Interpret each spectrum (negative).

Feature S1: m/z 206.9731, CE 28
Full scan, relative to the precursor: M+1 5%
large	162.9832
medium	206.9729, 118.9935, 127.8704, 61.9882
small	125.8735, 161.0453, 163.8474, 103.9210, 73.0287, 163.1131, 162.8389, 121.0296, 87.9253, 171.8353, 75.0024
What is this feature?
Reads as inorganic or metal-containing ion. Elutes at 1.2 min.

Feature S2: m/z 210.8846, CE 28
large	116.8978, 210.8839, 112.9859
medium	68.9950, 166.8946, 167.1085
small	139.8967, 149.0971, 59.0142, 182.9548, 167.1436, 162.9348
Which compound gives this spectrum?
Reads as inorganic or metal-containing ion. The spectrum may be mixed. Elutes at 1.2 min.

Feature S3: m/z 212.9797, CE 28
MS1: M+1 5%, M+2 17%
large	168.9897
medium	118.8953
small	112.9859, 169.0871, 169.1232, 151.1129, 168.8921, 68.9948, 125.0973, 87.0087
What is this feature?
[M-H]- of C4HF7O2, probably PFBA, O=C(O)C(F)(F)C(F)(F)C(F)(F)F. Class: Alkyl halides. Elutes at 1.2 min.
Structure candidates for C4HF7O2 [M-H]-, most likely first: PFBA, O=C(O)C(F)(F)C(F)(F)C(F)(F)F 81%; 2,3,3,3-tetrafluoro-2-(trifluoromethyl)propanoic acid, O=C(O)C(F)(C(F)(F)F)C(F)(F)F 8%; not listed 11%
Peak assignments: 168.9897 C3F7-; 112.9859 C2F3O2-

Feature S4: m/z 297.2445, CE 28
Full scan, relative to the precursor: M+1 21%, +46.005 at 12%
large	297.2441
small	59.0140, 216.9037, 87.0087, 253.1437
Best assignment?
Best ion formula, uncertain: C18H33O3-. Elutes at 1.2 min.
Peak assignments: 297.2441 C18H33O3- precursor; 87.0087 C3H3O3-; 59.0140 C2H3O2-

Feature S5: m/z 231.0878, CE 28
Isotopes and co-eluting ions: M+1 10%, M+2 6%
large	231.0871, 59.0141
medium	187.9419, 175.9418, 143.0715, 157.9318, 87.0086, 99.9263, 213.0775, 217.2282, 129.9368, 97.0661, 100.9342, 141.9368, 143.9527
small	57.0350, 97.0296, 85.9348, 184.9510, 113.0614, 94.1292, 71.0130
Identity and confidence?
Best ion formula, uncertain: C10H15O6-. Elutes at 1.2 min.

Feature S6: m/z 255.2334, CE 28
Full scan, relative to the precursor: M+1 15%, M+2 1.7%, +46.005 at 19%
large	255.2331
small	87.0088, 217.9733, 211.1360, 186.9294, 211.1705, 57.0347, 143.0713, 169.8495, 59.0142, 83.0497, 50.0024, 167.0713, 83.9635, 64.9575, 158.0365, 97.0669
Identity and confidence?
Ion formula C16H31O2-; adduct and structure open. Elutes at 1.2 min.

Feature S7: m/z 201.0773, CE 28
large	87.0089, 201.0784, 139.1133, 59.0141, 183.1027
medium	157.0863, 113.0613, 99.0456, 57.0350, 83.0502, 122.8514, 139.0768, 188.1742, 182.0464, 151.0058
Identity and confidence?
Best ion formula, uncertain: C9H13O5-. A better scan would help confirm this. The spectrum may be mixed. Elutes at 1.3 min.
Peak assignments: 201.0784 C9H13O5- precursor; 157.0863 C8H13O3-; 139.0768 C8H11O2-; 113.0613 C6H9O2-; 99.0456 C5H7O2-; 87.0089 C3H3O3-; 83.0502 C5H7O-; 59.0141 C2H3O2-; 57.0350 C3H5O-

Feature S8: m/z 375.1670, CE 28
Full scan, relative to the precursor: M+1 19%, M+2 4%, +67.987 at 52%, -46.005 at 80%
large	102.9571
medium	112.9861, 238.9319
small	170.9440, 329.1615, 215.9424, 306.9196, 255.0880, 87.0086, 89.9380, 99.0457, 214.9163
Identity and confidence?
Best ion formula, uncertain: C17H27O9-. A better scan would help confirm this. Much of the strong signal is not assigned to this ion. Elutes at 1.3 min.

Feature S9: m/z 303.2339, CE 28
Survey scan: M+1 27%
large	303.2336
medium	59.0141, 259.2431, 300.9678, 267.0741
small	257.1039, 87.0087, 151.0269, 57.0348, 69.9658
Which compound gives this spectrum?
Best ion formula, uncertain: C20H31O2-. A better scan would help confirm this. Elutes at 1.3 min.

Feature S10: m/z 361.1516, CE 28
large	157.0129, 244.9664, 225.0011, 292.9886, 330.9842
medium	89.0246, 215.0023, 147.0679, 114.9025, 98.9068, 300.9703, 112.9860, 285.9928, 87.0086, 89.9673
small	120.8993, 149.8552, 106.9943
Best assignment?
Best ion formula, uncertain: C16H25O9-. This ion alone may not settle the call. Much of the strong signal is not assigned to this ion. The spectrum may be mixed. Elutes at 1.3 min.

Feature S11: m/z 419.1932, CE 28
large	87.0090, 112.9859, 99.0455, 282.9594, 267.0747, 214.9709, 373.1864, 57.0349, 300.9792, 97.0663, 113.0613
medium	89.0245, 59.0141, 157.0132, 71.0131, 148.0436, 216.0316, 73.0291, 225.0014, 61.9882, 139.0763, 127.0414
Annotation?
Best ion formula, uncertain: C19H31O10-. The spectrum may be mixed. Elutes at 1.4 min.

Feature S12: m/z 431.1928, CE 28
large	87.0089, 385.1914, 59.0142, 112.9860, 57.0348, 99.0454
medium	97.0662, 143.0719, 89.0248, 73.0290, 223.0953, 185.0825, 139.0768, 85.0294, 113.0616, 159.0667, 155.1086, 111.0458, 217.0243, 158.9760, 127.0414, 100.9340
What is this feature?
Best ion formula, uncertain: C20H31O10-. The spectrum may be mixed. Elutes at 1.4 min.
Peak assignments: 185.0825 C9H13O4-; 159.0667 C7H11O4-; 155.1086 C9H15O2-; 143.0719 C7H11O3-; 139.0768 C8H11O2-; 113.0616 C6H9O2-; 111.0458 C6H7O2-; 99.0454 C5H7O2-; 97.0662 C6H9O-; 89.0248 C3H5O3-; 87.0089 C3H3O3-; 85.0294 C4H5O2-; 73.0290 C3H5O2-; 59.0142 C2H3O2-; 57.0348 C3H5O-

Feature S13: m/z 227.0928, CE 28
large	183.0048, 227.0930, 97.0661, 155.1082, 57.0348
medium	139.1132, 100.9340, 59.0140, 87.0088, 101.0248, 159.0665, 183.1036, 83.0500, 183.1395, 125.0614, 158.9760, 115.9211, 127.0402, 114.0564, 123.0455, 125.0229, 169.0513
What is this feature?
Likely formula C11H16O5 ([M-H]-, ion C11H15O5-). The spectrum may be mixed. Elutes at 1.4 min.
Peak assignments: 227.0930 C11H15O5- precursor; 183.1036 C10H15O3-; 169.0513 C8H9O4-; 159.0665 C7H11O4-; 155.1082 C9H15O2-; 139.1132 C9H15O-; 127.0402 C6H7O3-; 125.0614 C7H9O2-; 123.0455 C7H7O2-; 101.0248 C4H5O3-; 97.0661 C6H9O-; 87.0088 C3H3O3-; 83.0500 C5H7O-; 59.0140 C2H3O2-; 57.0348 C3H5O-

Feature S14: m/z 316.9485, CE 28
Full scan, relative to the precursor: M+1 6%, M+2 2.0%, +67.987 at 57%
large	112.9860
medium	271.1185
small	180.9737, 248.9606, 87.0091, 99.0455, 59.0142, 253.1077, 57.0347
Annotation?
Likely salt cluster ion: C5HO6F6Na2-. Elutes at 1.4 min.

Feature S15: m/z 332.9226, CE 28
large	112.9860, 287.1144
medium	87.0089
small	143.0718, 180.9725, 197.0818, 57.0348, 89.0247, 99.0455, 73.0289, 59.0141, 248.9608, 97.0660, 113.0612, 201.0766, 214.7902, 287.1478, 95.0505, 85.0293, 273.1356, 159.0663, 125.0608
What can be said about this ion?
Likely salt cluster ion: C5HO6F6NaK-. The spectrum may be mixed. Elutes at 1.4 min.

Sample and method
Species: Mus musculus
Acquired on: Thermo Q Exactive HF hybrid Orbitrap
Material: liver
Medium: standard chow diet
Study: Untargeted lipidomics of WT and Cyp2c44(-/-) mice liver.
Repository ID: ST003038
